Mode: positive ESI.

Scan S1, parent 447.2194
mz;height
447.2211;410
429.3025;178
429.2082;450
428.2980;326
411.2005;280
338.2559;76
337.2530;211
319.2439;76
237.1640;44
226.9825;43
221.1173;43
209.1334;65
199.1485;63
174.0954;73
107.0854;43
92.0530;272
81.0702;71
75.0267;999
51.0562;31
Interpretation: Neutral losses: H2O to 429.2082. Fragments with one fitting formula: 81.0702 C6H9+. tR 5.1 min.

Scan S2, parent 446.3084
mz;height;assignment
446.3090;100;precursor
429.2104;234;
428.2956;534;
411.1984;111;
407.3128;50;
337.2534;277;C24H33O+ (C3H11NOS lost)
319.2429;117;C24H31+ (C3H13NO2S lost)
227.1436;61;C16H19O+
225.1632;53;C17H21+
215.1791;53;C16H23+
213.1650;63;C16H21+
209.1328;48;C16H17+
205.0083;56;
189.0382;47;
174.0951;80;C8H16NOS+
147.1165;44;C11H15+
133.0125;46;
112.9129;51;
109.1019;48;C8H13+
92.0530;306;C3H10NS+
81.0700;67;C6H9+
75.0267;999;C3H7S+
Interpretation: Tentatively CSCCNC(=O)CCC(C)C1CCC2C3C(O)CC4CC(O)CCC4(C)C3CC(O)C12C (C27H47NO4S, [M+H-2H2O]+). (p = 0.65). tR 5.1 min.
Possible structures for C27H47NO4S [M+H-2H2O]+ (probability): CSCCNC(=O)CCC(C)C1CCC2C3C(O)CC4CC(O)CCC4(C)C3CC(O)C12C, p=0.65; something else, p=0.35

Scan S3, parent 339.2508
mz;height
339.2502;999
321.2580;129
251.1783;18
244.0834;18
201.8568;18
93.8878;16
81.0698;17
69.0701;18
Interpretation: Tentative composition C18H36NaO4+. tR 5.1 min.

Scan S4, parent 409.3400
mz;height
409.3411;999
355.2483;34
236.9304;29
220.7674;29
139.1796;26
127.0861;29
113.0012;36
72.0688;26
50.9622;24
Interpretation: Composition C22H46N2NaO3+; not identified further. This ion alone may not settle the call. tR 5.2 min.

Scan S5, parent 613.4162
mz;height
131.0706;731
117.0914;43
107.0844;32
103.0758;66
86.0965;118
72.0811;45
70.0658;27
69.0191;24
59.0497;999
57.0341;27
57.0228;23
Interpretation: Fragments with one fitting formula: 131.0706 C6H11O3+, 103.0758 C5H11O2+, 86.0965 C5H12N+, 59.0497 C3H7O+. Formula candidates: C31H57N4O8+ (91% of fragment height). tR 5.2 min.

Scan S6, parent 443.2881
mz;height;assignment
443.2892;999;precursor
425.2790;7;
235.1054;16;
153.1003;18;
144.1025;8;
97.1013;8;
95.0856;16;C7H11+
86.0319;7;
85.0287;227;C4H5O2+
83.0858;9;C6H11+
81.0701;10;C6H9+
69.0703;9;
60.0813;36;C3H10N+
Interpretation: Tentative composition C26H39N2O4+. A better scan would help confirm this. (p = 0.83). tR 5.2 min.

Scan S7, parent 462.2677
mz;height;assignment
462.2671;422;precursor
340.9144;43;
337.2531;677;C24H33O+ (C2H7NO3S lost)
319.2408;406;
295.2433;63;C22H31+ (C4H9NO4S lost)
227.1808;95;C17H23+
227.1436;245;C16H19O+
225.1638;59;C17H21+
213.1638;68;C16H21+
211.1489;63;C16H19+
209.1329;385;C16H17+
208.0644;251;C7H14NO4S+
199.1486;286;C15H19+
185.1332;59;C14H17+
161.1330;69;C12H17+
159.1169;170;C12H15+
147.1172;66;C11H15+
145.1019;52;C11H13+
143.0862;53;C11H11+
135.1167;55;C10H15+
135.0800;39;
133.1016;48;C10H13+
126.0223;999;C2H8NO3S+
121.1019;44;C9H13+
119.0856;88;C9H11+
107.0859;96;C8H11+
107.0373;41;
105.0706;66;C8H9+
93.0699;45;C7H9+
81.0702;74;C6H9+
Interpretation: Tentative composition C26H40NO4S+. (p = 0.64). tR 5.2 min.

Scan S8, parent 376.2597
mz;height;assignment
376.2603;999;precursor
358.2498;13;C21H32N3O2+ (H2O lost)
303.1895;12;
302.1865;149;C17H24N3O2+ (C4H10O lost)
293.1856;71;C16H25N2O3+ (C5H9N lost)
292.2022;66;C16H26N3O2+ (*Nc1cc(NC(=O)C(C)(C)C)cc(NC(=O)C(C)(C)C)c1)
275.1756;35;C16H23N2O2+ (*c1cc(NC(=O)C(C)(C)C)cc(NC(=O)C(C)(C)C)c1)
219.1130;11;C12H15N2O2+ (C9H19NO lost)
218.1292;24;C12H16N3O+ (C9H18O2 lost)
210.1129;12;C11H16NO3+ (C10H18N2 lost)
209.1290;69;C11H17N2O2+ (C10H17NO lost)
126.0551;12;C6H8NO2+
57.0705;104;C4H9+ (*C(C)(C)C)
Interpretation: [M+H]+ of C21H33N3O3, probably CC(C)(C)C(=O)Nc1cc(NC(=O)C(C)(C)C)cc(NC(=O)C(C)(C)C)c1. Class: Benzene and substituted derivatives. (p = 0.76). tR 5.3 min.
Possible structures for C21H33N3O3 [M+H]+ (probability): CC(C)(C)C(=O)Nc1cc(NC(=O)C(C)(C)C)cc(NC(=O)C(C)(C)C)c1, p=0.76; something else, p=0.24

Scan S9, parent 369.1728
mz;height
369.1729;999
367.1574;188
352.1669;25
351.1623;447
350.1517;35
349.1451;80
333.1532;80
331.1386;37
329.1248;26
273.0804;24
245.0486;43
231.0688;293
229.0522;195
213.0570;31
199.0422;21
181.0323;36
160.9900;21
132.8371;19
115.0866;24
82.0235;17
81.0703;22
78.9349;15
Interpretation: Likely iron adduct ion: FeC18H33O4+. (p = 0.64). tR 5.3 min.

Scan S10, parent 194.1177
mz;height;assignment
194.1179;999;precursor
188.9242;50;
170.9143;14;
136.0479;14;
135.0443;665;C8H7O2+ (C3H9N lost)
107.0491;20;
58.0657;217;C3H8N+ (C8H8O2 lost)
Interpretation: Tentatively (4-carboxyphenyl)methyl-trimethylazanium, C[N+](C)(C)Cc1ccc(C(=O)O)cc1 (C11H16NO2, [M]+). (p = 0.57). tR 5.3 min.
Possible structures for C11H16NO2 [M]+ (probability): (4-carboxyphenyl)methyl-trimethylazanium, C[N+](C)(C)Cc1ccc(C(=O)O)cc1, p=0.57; (3-carboxyphenyl)methyl-trimethylazanium, C[N+](C)(C)Cc1cccc(C(=O)O)c1, p=0.06; something else, p=0.37

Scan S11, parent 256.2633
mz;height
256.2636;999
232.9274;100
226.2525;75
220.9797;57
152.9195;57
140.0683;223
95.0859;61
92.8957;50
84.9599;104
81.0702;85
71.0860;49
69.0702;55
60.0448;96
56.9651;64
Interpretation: Tentative composition C16H34NO+. tR 5.3 min.

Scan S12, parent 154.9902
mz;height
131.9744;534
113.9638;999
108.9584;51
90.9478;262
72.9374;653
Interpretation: Reads as inorganic or metal-containing ion. (p = 0.80). tR 5.4 min.

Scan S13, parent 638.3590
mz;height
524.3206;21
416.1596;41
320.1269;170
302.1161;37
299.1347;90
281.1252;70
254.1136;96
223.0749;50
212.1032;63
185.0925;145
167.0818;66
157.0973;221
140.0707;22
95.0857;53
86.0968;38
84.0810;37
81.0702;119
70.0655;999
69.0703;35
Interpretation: Fragments with one fitting formula: 167.0818 C8H11N2O2+, 157.0973 C7H13N2O2+, 95.0857 C7H11+, 81.0702 C6H9+, 70.0655 C4H8N+. Possible markers: 70.0655 (proline immonium). tR 5.4 min.

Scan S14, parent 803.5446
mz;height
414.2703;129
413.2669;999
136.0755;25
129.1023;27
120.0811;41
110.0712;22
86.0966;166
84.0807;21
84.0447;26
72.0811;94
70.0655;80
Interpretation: Fragments with one fitting formula: 86.0966 C5H12N+, 72.0811 C4H10N+, 70.0655 C4H8N+. Possible markers: 86.0966 (leucine or isoleucine immonium). tR 5.4 min.

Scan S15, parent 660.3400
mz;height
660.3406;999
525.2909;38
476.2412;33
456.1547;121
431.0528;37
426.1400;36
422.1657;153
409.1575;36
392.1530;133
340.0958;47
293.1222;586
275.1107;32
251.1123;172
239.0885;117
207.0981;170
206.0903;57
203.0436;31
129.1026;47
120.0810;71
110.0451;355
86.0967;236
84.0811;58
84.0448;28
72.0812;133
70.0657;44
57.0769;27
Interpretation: Fragments with one fitting formula: 129.1026 C6H13N2O+, 120.0810 C8H10N+, 86.0967 C5H12N+, 84.0811 C5H10N+, 72.0812 C4H10N+, 70.0657 C4H8N+. Possible markers: 86.0967 (leucine or isoleucine immonium). tR 5.4 min.

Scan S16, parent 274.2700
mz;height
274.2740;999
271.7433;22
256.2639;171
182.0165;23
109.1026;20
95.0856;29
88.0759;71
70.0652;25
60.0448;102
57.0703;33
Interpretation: Fragments with one fitting formula: 70.0652 C4H8N+, 60.0448 C2H6NO+, 57.0703 C4H9+. tR 5.4 min.

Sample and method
Organism or sample type: Mus musculus
Acquired on: Q Exactive
Method: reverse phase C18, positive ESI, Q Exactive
Extract: methanol-water (1:1)
Study: ABX 3D Mouse Plates 1-16
